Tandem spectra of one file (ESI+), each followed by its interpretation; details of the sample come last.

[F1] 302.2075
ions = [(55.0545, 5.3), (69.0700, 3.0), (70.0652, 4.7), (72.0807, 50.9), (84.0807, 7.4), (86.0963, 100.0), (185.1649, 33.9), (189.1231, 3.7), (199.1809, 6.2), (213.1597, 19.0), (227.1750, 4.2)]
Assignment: Tentatively Ile-Val-Ala, CCC(C)C(N)C(=O)NC(C(=O)NC(C)C(=O)O)C(C)C or a related isomer (C14H27N3O4, [M+H]+). Estimated probability 0.51. Retention time: 193 s.
Chance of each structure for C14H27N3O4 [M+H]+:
- Ile-Val-Ala, CCC(C)C(N)C(=O)NC(C(=O)NC(C)C(=O)O)C(C)C, p=24%
- Val-Ile-Ala, CCC(C)C(NC(=O)C(N)C(C)C)C(=O)NC(C)C(=O)O, p=4%
- Leu-Val-Ala, CC(C)CC(N)C(=O)NC(C(=O)NC(C)C(=O)O)C(C)C, p=3%
- something else, p=69%
Annotated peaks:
- 55.0545 = C4H7+
- 70.0652 = C4H8N+
- 72.0807 = C4H10N+
- 84.0807 = C5H10N+
- 86.0963 = C5H12N+
- 185.1649 = C10H21N2O+ (loss of C4H7NO3)
- 199.1809 = C11H23N2O+ (loss of C3H5NO3)
- 213.1597 = C11H21N2O2+ (loss of C3H7NO2)
- 227.1750 = C12H23N2O2+ (loss of C2H5NO2)

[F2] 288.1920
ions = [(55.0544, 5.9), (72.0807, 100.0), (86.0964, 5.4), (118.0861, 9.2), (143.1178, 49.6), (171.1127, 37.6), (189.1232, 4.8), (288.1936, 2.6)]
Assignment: [M+H]+ of C13H25N3O4; probably Ala-Val-Val, CC(N)C(=O)NC(C(=O)NC(C(=O)O)C(C)C)C(C)C or a near isomer. Estimated probability 0.71. Retention time: 194 s.
Chance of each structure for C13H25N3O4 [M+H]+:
- Ala-Val-Val, CC(N)C(=O)NC(C(=O)NC(C(=O)O)C(C)C)C(C)C, p=71%
- something else, p=29%
Annotated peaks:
- 55.0544 = C4H7+
- 72.0807 = C4H10N+
- 86.0964 = C5H12N+
- 118.0861 = C5H12NO2+ (loss of C8H14N2O2)
- 143.1178 = C7H15N2O+ (loss of C6H11NO3)
- 171.1127 = C8H15N2O2+ (loss of C5H11NO2)
- 189.1232 = C8H17N2O3+ (loss of C5H9NO)
- 288.1936 = precursor

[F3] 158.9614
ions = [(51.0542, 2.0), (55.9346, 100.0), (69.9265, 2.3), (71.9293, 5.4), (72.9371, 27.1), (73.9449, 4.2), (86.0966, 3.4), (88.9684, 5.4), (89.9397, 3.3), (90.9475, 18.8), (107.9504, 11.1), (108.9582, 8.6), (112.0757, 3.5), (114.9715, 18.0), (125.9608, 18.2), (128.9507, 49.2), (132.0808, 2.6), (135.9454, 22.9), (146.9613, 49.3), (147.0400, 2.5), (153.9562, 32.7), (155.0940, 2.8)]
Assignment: Likely inorganic or metal-containing ion. Estimated probability 0.80. Retention time: 196 s.

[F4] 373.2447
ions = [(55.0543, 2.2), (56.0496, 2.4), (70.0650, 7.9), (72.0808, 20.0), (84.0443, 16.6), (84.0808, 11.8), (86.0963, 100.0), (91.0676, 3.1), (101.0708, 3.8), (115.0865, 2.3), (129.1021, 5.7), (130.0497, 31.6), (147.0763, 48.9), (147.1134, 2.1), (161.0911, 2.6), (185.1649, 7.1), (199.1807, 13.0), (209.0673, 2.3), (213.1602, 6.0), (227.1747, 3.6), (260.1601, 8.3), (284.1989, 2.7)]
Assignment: Tentatively Ile-Ile-Gln, CCC(C)C(N)C(=O)NC(C(=O)NC(CCC(N)=O)C(=O)O)C(C)CC or a related isomer (C17H32N4O5, [M+H]+). Estimated probability 0.52. Retention time: 198 s.
Chance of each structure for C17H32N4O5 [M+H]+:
- Ile-Ile-Gln, CCC(C)C(N)C(=O)NC(C(=O)NC(CCC(N)=O)C(=O)O)C(C)CC, p=17%
- Ile-Leu-Gln, CCC(C)C(N)C(=O)NC(CC(C)C)C(=O)NC(CCC(N)=O)C(=O)O, p=5%
- Leu-Ile-Gln, CCC(C)C(NC(=O)C(N)CC(C)C)C(=O)NC(CCC(N)=O)C(=O)O, p=4%
- Leu-Leu-Gln, CC(C)CC(N)C(=O)NC(CC(C)C)C(=O)NC(CCC(N)=O)C(=O)O, p=4%
- something else, p=70%
Annotated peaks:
- 70.0650 = C4H8N+
- 72.0808 = C4H10N+
- 84.0443 = C4H6NO+
- 84.0808 = C5H10N+
- 86.0963 = C5H12N+
- 129.1021 = C6H13N2O+
- 130.0497 = C5H8NO3+
- 147.0763 = C5H11N2O3+
- 185.1649 = C10H21N2O+ (loss of C7H12N2O4)
- 199.1807 = C11H23N2O+ (loss of C6H10N2O4)
- 213.1602 = C11H21N2O2+ (loss of C6H12N2O3)
- 260.1601 = C11H22N3O4+ (loss of C6H11NO)

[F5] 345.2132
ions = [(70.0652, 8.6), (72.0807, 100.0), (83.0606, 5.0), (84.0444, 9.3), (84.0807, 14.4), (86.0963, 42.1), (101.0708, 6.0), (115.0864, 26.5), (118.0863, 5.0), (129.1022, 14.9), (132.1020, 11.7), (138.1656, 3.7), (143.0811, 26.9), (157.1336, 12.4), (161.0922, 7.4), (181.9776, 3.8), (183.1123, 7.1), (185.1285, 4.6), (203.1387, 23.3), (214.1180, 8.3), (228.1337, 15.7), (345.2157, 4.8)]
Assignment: Likely formula C15H28N4O5 ([M+H]+, ion C15H29N4O5+). A better scan would help confirm this. Estimated probability 0.88. Retention time: 197 s.
Annotated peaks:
- 70.0652 = C4H8N+
- 72.0807 = C4H10N+
- 83.0606 = C4H7N2+
- 84.0444 = C4H6NO+
- 84.0807 = C5H10N+
- 86.0963 = C5H12N+
- 101.0708 = C4H9N2O+
- 115.0864 = C5H11N2O+
- 118.0863 = C5H12NO2+
- 129.1022 = C6H13N2O+
- 132.1020 = C6H14NO2+
- 143.0811 = C6H11N2O2+
- 157.1336 = C8H17N2O+ (loss of C7H12N2O4)
- 161.0922 = C6H13N2O3+ (loss of C9H16N2O2)
- 183.1123 = C9H15N2O2+ (loss of C6H14N2O3)
- 185.1285 = C9H17N2O2+ (loss of C6H12N2O3)
- 203.1387 = C9H19N2O3+ (loss of C6H10N2O2)
- 214.1180 = C9H16N3O3+ (loss of C6H13NO2)
- 228.1337 = C10H18N3O3+ (loss of C5H11NO2)
- 345.2157 = precursor

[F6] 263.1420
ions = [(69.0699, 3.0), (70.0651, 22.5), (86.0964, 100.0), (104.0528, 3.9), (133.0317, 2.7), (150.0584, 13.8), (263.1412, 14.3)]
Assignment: Likely formula C11H22N2O3S ([M+H]+, ion C11H23N2O3S+). Estimated probability 0.95. Retention time: 197 s.
Chance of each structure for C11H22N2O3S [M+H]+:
- Leu-met, CSCCC(NC(=O)C(N)CC(C)C)C(=O)O, p=17%
- H-Ile-Met-OH, CCC(C)C(N)C(=O)NC(CCSC)C(=O)O, p=7%
- something else, p=76%
Annotated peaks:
- 70.0651 = C4H8N+ (loss of C7H15NO3S)
- 86.0964 = C5H12N+ (loss of C6H11NO3S)
- 150.0584 = C5H12NO2S+ (loss of C6H11NO)
- 263.1412 = precursor

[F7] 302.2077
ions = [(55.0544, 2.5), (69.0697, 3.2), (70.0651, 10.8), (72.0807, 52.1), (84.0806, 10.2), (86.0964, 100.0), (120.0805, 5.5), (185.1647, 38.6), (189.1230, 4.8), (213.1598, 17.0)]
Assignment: Tentatively Ile-Val-Ala, CCC(C)C(N)C(=O)NC(C(=O)NC(C)C(=O)O)C(C)C or a related isomer (C14H27N3O4, [M+H]+). Estimated probability 0.51. Retention time: 197 s.
Chance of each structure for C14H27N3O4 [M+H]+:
- Ile-Val-Ala, CCC(C)C(N)C(=O)NC(C(=O)NC(C)C(=O)O)C(C)C, p=24%
- Val-Ile-Ala, CCC(C)C(NC(=O)C(N)C(C)C)C(=O)NC(C)C(=O)O, p=4%
- Leu-Val-Ala, CC(C)CC(N)C(=O)NC(C(=O)NC(C)C(=O)O)C(C)C, p=3%
- something else, p=69%
Annotated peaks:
- 70.0651 = C4H8N+
- 72.0807 = C4H10N+
- 84.0806 = C5H10N+
- 86.0964 = C5H12N+
- 120.0805 = C8H10N+ (loss of C6H18N2O4)
- 185.1647 = C10H21N2O+ (loss of C4H7NO3)
- 189.1230 = C8H17N2O3+ (loss of C6H11NO)
- 213.1598 = C11H21N2O2+ (loss of C3H7NO2)

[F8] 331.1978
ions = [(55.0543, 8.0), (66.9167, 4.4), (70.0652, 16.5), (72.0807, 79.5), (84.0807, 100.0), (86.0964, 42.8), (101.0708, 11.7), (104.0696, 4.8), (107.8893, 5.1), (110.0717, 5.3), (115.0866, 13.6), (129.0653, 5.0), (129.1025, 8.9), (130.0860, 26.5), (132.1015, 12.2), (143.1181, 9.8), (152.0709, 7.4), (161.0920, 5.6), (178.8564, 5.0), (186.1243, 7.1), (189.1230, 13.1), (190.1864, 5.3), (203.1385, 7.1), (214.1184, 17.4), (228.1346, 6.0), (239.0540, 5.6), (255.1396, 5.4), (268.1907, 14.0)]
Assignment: Best ion formula, uncertain: C14H27N4O5+. Estimated probability 0.54. Retention time: 195 s.
Annotated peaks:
- 55.0543 = C4H7+
- 70.0652 = C4H8N+
- 72.0807 = C4H10N+
- 84.0807 = C5H10N+
- 86.0964 = C5H12N+
- 101.0708 = C4H9N2O+
- 110.0717 = C5H8N3+
- 115.0866 = C5H11N2O+
- 129.0653 = C5H9N2O2+
- 129.1025 = C6H13N2O+
- 130.0860 = C6H12NO2+
- 132.1015 = C6H14NO2+ (loss of C8H13N3O3)
- 143.1181 = C7H15N2O+ (loss of C7H12N2O4)
- 152.0709 = C8H10NO2+ (loss of C6H17N3O3)
- 161.0920 = C6H13N2O3+ (loss of C8H14N2O2)
- 186.1243 = C8H16N3O2+ (loss of C6H11NO3)
- 189.1230 = C8H17N2O3+ (loss of C6H10N2O2)
- 203.1385 = C9H19N2O3+ (loss of C5H8N2O2)
- 214.1184 = C9H16N3O3+ (loss of C5H11NO2)
- 228.1346 = C10H18N3O3+ (loss of C4H9NO2)

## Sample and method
Species: Mus musculus
Instrument: Q Exactive
Extract: 70% methanol
Material: feces
Genotype: heterozygous Baat knockout
Project: BAAT knockout mouse metabolome
